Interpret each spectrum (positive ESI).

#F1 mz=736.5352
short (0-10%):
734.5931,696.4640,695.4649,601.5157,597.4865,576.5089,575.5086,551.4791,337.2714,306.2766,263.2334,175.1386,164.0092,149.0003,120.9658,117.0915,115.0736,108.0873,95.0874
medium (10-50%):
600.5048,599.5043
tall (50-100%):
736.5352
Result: Tentative composition C40H75NNaO9+. This scan alone may not settle the call. Confidence 0.89. Observed at 10.0 min.
Assigned peaks: 117.0915 C6H13O2+; 263.2334 C16H32NaO+; 306.2766 C18H37NNaO+; 337.2714 C19H38NaO3+; 599.5043 C39H67O4+; 736.5352 C40H75NNaO9+ (precursor)

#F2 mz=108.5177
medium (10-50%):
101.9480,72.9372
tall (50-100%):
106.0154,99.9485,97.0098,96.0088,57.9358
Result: Likely inorganic or metal-containing ion. This scan alone may not settle the call. Confidence 0.78. Observed at 13.2 min.

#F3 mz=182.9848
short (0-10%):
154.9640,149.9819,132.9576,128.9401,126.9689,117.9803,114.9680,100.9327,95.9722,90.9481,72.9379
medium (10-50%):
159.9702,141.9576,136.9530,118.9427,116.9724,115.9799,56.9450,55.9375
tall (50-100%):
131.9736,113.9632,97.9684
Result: Likely inorganic or metal-containing ion. Confidence 0.80. Observed at 13.5 min.

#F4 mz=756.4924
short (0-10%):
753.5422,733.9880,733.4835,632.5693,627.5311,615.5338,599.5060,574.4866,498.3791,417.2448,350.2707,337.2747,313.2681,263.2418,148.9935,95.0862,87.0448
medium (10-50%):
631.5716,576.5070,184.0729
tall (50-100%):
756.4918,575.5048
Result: A weak lead: LPC 36:10, C44H70NO7P, [M+H]+. This scan alone may not settle the call. Confidence 0.67. Observed at 10.3 min.
Assigned peaks: 87.0448 C4H7O2+; 95.0862 C7H11+; 184.0729 C5H15NO4P+; 337.2747 C21H37O3+; 575.5048 C37H67O4+; 627.5311 C41H71O4+; 756.4918 C44H71NO7P+ (precursor)

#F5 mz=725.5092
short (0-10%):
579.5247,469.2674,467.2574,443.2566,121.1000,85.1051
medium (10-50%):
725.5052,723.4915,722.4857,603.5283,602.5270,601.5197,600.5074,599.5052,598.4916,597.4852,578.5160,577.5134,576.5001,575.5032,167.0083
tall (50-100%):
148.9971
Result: Ion C39H75NaO8P+, likely [M+Na]+ of C39H75O8P; structure open. Likely class: Glycerophospholipids. Confidence 0.97. Observed at 11.2 min.
Structure candidates for C39H75O8P [M+Na]+, most likely first: 1-palmitoyl-2-oleoyl-glycero-3-phosphoethanol, CCCCCCCCC=CCCCCCCCC(=O)OC(COC(=O)CCCCCCCCCCCCCCC)COP(=O)(O)OCC (0.30); CCCCCCCCC=CCCCCCCCC(=O)OCC(COP(=O)(O)OCC)OC(=O)CCCCCCCCCCCCCCC (0.11); something else (0.59)
Assigned peaks: 148.9971 C2H7NaO4P+; 167.0083 C2H9NaO5P+; 443.2566 C23H40O6P+; 469.2674 C23H43NaO6P+; 577.5134 C35H70NaO4+; 725.5052 C39H75NaO8P+ (precursor)

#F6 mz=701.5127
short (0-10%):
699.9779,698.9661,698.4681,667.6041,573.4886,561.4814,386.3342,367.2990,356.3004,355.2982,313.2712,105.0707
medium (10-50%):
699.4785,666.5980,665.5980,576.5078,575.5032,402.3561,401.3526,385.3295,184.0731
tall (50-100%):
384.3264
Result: Ion formula C39H74O8P+; adduct and structure open. Observed at 9.6 min.

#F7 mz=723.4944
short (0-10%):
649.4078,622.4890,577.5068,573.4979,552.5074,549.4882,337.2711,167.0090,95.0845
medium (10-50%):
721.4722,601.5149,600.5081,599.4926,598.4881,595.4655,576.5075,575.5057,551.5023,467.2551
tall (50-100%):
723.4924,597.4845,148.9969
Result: Tentatively 1-palmitoyl-2-linoleoyl-glycero-3-phosphoethanol, CCCCCC=CCC=CCCCCCCCC(=O)OC(COC(=O)CCCCCCCCCCCCCCC)COP(=O)(O)OCC or a related isomer (C39H73O8P, [M+Na]+). Confidence 0.56. Observed at 10.1 min.
Assigned peaks: 95.0845 C7H11+; 148.9969 C2H7NaO4P+; 337.2711 C19H38NaO3+; 467.2551 C23H41NaO6P+; 549.4882 C35H65O4+; 573.4979 C34H70O4P+; 575.5057 C37H67O4+; 601.5149 C37H70NaO4+; 723.4924 C39H73NaO8P+ (precursor)

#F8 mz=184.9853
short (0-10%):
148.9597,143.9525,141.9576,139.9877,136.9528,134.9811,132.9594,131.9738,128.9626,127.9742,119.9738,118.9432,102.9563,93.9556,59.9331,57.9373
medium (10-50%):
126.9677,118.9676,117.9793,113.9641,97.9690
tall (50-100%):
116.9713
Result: Likely inorganic or metal-containing ion. Confidence 0.80. Observed at 13.2 min.

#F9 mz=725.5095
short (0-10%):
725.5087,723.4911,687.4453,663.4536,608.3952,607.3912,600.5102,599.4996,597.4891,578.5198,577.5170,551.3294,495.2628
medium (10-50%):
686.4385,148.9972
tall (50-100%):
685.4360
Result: Tentative composition C39H75NaO8P+. Some main peaks are unassigned, so the spectrum may be mixed. Observed at 11.8 min.

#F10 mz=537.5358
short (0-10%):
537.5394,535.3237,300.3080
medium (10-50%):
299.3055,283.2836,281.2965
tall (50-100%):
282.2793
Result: Tentatively N-[2-(hexadecanoylamino)ethyl]hexadecanamide, CCCCCCCCCCCCCCCC(=O)NCCNC(=O)CCCCCCCCCCCCCCC or a related isomer (C34H68N2O2, [M+H]+). This scan alone may not settle the call. Confidence 0.60. Observed at 12.0 min.
Structure candidates for C34H68N2O2 [M+H]+, most likely first: N-[2-(hexadecanoylamino)ethyl]hexadecanamide, CCCCCCCCCCCCCCCC(=O)NCCNC(=O)CCCCCCCCCCCCCCC (0.60); something else (0.40)
Assigned peaks: 282.2793 C18H36NO+; 299.3055 C18H39N2O+; 537.5394 C34H69N2O2+ (precursor)

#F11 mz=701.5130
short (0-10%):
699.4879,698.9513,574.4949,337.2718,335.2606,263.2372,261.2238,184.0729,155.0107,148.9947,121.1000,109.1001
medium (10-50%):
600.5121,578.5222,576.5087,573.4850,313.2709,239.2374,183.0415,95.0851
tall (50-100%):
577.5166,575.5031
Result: Tentatively 1-palmitoyl-2-linoleoyl-glycero-3-phosphoethanol, CCCCCC=CCC=CCCCCCCCC(=O)OC(COC(=O)CCCCCCCCCCCCCCC)COP(=O)(O)OCC or a related isomer (C39H73O8P, [M+H]+). Likely class: Glycerophospholipids. Confidence 0.54. Observed at 11.1 min.
Structure candidates for C39H73O8P [M+H]+, most likely first: 1-palmitoyl-2-linoleoyl-glycero-3-phosphoethanol, CCCCCC=CCC=CCCCCCCCC(=O)OC(COC(=O)CCCCCCCCCCCCCCC)COP(=O)(O)OCC (0.54); CCCCCC=CCC=CCCCCCCCC(=O)OCC(COP(=O)(O)OCC)OC(=O)CCCCCCCCCCCCCCC (0.13); CCCCCC=CCC=CCCCCCCCC(=O)OC(COC(=O)C(C)CCCCCCCCCCCCC)COP(=O)(O)OCC (0.03); something else (0.30)
Assigned peaks: 95.0851 C7H11+; 155.0107 C3H8O5P+; 183.0415 C5H12O5P+; 239.2374 C16H31O+; 263.2372 C18H31O+; 337.2718 C21H37O3+; 573.4850 C37H65O4+; 575.5031 C37H67O4+; 577.5166 C37H69O4+; 600.5121 C39H68O4+•

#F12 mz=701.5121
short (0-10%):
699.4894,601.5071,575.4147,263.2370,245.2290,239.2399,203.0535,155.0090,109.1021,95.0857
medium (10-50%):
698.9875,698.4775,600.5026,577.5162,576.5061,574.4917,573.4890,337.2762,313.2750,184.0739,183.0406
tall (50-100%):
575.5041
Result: Tentatively CCCCCC=CCC=CCCCCCCCC(=O)OCC(COP(=O)(O)OCC)OC(=O)CCCCCCCCCCCCCCC or a related isomer (C39H73O8P, [M+H]+). This scan alone may not settle the call. Confidence 0.52. Observed at 10.7 min.
Structure candidates for C39H73O8P [M+H]+, most likely first: 1-palmitoyl-2-linoleoyl-glycero-3-phosphoethanol, CCCCCC=CCC=CCCCCCCCC(=O)OC(COC(=O)CCCCCCCCCCCCCCC)COP(=O)(O)OCC (0.30); CCCCCC=CCC=CCCCCCCCC(=O)OCC(COP(=O)(O)OCC)OC(=O)CCCCCCCCCCCCCCC (0.13); something else (0.57)
Assigned peaks: 95.0857 C7H11+; 183.0406 C5H12O5P+; 263.2370 C18H31O+; 313.2750 C19H37O3+; 573.4890 C37H65O4+; 575.5041 C37H67O4+; 577.5162 C37H69O4+

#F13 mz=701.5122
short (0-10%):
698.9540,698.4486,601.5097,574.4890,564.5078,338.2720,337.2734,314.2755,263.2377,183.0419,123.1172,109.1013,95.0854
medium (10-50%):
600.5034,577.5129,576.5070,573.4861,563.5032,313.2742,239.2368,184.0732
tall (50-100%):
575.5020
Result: By mass alone: 109.1013 C8H13+, 95.0854 C7H11+. Observed at 10.2 min.

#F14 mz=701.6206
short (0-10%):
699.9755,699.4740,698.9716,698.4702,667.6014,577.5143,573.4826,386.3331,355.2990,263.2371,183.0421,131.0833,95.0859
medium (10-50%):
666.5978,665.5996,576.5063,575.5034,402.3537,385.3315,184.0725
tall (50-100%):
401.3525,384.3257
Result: Precursor loses 2 H2O to 665.5996. Tentative formulas, best first: C44H81N2O4+ (58% of fragment height). Observed at 9.6 min.

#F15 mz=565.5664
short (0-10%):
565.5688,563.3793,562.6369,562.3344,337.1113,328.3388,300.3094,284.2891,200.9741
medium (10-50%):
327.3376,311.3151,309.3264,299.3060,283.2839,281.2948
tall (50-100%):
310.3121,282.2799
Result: Tentative composition C36H73N2O2+. The call may need more than this one scan. Confidence 0.83. Observed at 13.1 min.
Structure candidates for C36H72N2O2 [M+H]+, most likely first: N-[2-(hexadecanoylamino)ethyl]octadecanamide, CCCCCCCCCCCCCCCCCC(=O)NCCNC(=O)CCCCCCCCCCCCCCC (0.11); CCCCCCCCCCCCCCCC(=O)NCCN(CC)C(=O)CCCCCCCCCCCCCCC (in silico) (0.05); something else (0.84)
Assigned peaks: 281.2948 C18H37N2+; 282.2799 C18H36NO+; 299.3060 C18H39N2O+; 309.3264 C20H41N2+; 327.3376 C20H43N2O+; 565.5688 C36H73N2O2+ (precursor)

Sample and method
Source given for the study: food metagenome
MS platform: maXis
Study design: Global FoodOmics survey of metabolites in many fruits and vegetables, extracted with ethanol. Each run is a different food item, with no experimental treatment groups, plus blanks and a standard mix.
Preparation in this study: Standard ethanol extraction; C18 reversed-phase UHPLC; Bruker maXis Impact Q-TOF, positive polarity LC-MS/MS.
Sample: extract: ethanol; treatment: cooked; method: C18 RP-UHPLC, positive mode, maXis Impact; material: cherry
Study: GFOP - Food - Plate12 fruit vegetable
Accession: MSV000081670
